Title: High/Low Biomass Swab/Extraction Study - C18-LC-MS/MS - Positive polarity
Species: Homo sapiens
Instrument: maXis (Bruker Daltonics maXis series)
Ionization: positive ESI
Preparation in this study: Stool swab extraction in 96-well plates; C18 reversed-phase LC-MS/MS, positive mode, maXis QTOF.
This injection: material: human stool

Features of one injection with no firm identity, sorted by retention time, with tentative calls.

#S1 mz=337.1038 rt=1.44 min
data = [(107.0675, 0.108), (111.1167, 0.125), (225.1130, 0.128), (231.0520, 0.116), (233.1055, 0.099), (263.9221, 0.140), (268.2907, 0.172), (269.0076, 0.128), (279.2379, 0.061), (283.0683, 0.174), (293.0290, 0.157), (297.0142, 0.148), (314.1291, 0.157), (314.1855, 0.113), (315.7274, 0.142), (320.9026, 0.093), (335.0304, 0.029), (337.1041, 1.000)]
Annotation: Tentative composition C18H18NaO5+. Another ion of the same compound would help confirm this.

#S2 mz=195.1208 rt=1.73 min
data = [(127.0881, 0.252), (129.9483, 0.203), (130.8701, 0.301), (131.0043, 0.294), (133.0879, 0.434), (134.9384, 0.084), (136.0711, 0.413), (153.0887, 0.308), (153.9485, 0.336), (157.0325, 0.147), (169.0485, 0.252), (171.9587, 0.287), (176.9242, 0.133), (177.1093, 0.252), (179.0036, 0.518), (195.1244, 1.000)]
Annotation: Neutral losses: H2O to 177.1093.

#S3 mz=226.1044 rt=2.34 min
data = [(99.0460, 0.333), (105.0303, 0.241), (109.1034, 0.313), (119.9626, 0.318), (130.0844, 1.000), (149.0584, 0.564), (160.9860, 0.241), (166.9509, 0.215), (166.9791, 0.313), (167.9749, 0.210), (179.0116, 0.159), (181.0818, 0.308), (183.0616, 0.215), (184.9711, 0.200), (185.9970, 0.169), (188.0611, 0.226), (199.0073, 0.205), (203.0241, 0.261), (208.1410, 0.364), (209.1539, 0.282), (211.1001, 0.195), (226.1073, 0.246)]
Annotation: Ion formula C9H17NNaO4+; adduct and structure open. Another ion of the same compound would help confirm this. Much of the strong signal is not assigned to this ion.

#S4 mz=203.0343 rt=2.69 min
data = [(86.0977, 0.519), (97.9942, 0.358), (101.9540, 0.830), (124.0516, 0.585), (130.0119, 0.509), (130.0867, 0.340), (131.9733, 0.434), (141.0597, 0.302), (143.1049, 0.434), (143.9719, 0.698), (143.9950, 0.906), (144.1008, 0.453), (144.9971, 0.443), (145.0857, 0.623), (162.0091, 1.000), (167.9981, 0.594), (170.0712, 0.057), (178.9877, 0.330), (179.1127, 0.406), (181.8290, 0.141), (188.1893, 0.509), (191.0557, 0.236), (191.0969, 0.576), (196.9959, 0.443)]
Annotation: Neutral losses: H2O + NH3 to 167.9981.

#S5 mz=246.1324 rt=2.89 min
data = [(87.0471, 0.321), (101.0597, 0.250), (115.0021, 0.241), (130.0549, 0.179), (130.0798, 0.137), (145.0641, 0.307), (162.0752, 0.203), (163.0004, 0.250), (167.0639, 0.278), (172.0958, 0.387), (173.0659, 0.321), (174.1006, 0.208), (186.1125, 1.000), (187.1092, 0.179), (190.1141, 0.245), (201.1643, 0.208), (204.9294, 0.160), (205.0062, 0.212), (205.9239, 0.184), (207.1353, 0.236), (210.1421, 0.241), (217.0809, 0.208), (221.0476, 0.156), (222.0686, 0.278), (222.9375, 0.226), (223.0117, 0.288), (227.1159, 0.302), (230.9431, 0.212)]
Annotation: Tentative composition C11H20NO5+. A better scan would help confirm this. Much of the strong signal is not assigned to this ion.

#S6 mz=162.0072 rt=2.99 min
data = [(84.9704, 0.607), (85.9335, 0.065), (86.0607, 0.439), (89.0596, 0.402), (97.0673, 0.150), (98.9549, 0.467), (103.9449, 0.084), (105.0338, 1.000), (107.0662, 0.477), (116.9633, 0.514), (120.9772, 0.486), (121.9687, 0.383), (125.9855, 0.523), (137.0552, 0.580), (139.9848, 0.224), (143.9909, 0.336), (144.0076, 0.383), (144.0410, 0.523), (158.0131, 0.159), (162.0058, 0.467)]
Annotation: Neutral losses: 2 H2O to 125.9855.

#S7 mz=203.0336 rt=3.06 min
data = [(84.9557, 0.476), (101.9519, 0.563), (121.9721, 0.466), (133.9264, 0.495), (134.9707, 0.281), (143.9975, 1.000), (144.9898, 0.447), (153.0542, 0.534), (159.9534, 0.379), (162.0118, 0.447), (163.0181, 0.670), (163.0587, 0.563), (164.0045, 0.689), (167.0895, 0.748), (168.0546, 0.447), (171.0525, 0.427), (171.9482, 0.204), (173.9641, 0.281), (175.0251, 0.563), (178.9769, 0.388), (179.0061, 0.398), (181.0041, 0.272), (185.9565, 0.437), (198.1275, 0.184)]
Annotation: Tentative composition C9H8NaO4+. Another ion of the same compound would help confirm this. Much of the strong signal is not assigned to this ion.

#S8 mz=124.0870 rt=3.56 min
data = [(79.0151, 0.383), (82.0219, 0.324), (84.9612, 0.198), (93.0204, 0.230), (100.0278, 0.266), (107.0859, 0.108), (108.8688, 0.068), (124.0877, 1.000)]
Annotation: Tentative composition C6H10N3+. A better scan would help confirm this.

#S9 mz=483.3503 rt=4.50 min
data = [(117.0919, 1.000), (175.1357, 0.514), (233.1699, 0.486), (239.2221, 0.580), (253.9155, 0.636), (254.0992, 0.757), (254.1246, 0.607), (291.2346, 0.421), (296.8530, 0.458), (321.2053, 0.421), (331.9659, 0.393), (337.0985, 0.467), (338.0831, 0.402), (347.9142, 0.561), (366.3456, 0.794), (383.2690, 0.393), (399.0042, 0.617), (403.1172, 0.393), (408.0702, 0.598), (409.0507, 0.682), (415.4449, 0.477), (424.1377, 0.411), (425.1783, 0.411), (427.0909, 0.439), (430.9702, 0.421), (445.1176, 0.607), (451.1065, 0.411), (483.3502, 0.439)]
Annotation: Tentative composition C24H51O9+. A better scan would help confirm this. Much of the strong signal is not assigned to this ion.

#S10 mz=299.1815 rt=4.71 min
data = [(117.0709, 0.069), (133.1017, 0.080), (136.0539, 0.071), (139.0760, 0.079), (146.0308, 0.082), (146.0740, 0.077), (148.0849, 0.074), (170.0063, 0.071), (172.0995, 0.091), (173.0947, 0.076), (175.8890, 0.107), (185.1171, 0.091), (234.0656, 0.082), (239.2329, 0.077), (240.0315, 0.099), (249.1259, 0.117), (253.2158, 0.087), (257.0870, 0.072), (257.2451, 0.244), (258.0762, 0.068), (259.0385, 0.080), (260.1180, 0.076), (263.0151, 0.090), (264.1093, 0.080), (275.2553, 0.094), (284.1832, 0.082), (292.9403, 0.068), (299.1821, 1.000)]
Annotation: Low-mass fragments fit 133.1017 C10H13+, 117.0709 C9H9+.

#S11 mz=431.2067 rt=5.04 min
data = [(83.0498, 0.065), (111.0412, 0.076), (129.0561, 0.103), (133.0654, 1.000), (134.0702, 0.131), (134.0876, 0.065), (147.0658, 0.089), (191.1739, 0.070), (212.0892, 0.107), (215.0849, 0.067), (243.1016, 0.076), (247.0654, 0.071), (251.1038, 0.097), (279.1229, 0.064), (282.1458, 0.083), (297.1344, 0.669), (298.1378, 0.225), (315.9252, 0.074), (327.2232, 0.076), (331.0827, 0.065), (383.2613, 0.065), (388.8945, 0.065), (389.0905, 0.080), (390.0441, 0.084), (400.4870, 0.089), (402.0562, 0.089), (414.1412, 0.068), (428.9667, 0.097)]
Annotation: Unknown.

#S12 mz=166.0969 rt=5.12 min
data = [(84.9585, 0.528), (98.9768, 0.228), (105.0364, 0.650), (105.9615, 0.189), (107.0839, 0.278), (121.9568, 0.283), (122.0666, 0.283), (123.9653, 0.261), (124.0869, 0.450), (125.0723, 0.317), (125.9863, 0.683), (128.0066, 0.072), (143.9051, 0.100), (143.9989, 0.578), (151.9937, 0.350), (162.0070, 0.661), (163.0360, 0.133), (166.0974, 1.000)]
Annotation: Neutral losses: C2H2O to 124.0869.

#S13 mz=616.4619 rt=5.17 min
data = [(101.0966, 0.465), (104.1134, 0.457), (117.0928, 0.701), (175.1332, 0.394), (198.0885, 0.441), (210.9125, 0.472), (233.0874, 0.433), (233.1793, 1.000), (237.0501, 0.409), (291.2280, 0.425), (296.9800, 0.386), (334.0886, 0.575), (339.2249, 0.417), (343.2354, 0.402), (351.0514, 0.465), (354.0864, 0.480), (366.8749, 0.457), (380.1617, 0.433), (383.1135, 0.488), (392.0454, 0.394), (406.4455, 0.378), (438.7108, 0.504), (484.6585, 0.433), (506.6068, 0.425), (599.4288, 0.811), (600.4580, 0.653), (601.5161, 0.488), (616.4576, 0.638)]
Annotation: Tentative composition C30H66NO11+. Another ion of the same compound would help confirm this. Much of the strong signal is not assigned to this ion.

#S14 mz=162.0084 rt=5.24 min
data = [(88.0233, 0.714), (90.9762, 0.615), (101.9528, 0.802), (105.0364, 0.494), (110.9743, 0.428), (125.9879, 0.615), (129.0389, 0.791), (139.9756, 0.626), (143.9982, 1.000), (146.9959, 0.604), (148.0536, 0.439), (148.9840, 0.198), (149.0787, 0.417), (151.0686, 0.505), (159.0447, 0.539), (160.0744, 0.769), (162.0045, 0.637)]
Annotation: Neutral losses: H2O to 143.9982, 2 H2O to 125.9879.

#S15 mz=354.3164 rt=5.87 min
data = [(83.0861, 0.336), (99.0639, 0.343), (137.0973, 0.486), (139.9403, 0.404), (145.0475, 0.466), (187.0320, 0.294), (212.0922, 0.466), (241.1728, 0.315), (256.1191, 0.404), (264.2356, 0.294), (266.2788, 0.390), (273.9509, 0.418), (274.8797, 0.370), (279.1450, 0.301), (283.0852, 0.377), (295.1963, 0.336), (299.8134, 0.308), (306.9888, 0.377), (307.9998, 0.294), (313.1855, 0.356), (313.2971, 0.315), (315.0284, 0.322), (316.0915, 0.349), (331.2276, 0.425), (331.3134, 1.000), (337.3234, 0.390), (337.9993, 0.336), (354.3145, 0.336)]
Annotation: Low-mass fragments fit 137.0973 C9H13O+, 83.0861 C6H11+.

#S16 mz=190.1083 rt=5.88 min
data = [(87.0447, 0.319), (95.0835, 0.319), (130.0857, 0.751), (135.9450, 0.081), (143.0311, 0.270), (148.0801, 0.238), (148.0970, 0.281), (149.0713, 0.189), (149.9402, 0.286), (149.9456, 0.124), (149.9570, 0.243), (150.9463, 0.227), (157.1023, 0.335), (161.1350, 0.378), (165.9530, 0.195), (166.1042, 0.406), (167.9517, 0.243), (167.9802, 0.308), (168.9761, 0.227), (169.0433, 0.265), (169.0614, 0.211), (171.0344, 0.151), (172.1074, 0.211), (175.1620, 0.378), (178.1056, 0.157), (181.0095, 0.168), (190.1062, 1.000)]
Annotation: Tentative composition C8H16NO4+. Much of the strong signal is not assigned to this ion.

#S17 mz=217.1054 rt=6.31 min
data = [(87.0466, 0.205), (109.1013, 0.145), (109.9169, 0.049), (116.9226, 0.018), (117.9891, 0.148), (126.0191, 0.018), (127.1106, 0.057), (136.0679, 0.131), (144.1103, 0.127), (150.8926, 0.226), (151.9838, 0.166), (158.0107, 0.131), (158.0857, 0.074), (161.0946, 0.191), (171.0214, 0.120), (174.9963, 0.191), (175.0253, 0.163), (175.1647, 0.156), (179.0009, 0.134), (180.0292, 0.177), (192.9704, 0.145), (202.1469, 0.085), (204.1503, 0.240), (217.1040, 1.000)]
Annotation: Low-mass fragments fit 109.1013 C8H13+.

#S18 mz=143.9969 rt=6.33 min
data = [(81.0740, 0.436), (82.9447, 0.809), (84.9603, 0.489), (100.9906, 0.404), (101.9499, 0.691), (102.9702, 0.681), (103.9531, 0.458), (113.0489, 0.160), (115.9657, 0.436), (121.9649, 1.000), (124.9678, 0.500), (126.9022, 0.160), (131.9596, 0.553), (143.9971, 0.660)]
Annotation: Reads as inorganic or metal-containing ion. A better scan would help confirm this. Confidence 0.60.

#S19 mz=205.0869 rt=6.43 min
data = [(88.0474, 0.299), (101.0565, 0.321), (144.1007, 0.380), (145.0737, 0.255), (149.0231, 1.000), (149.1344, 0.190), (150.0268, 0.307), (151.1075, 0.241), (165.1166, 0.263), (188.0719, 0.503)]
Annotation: Ion formula C12H13O3+; adduct and structure open. A better scan would help confirm this. Much of the strong signal is not assigned to this ion.
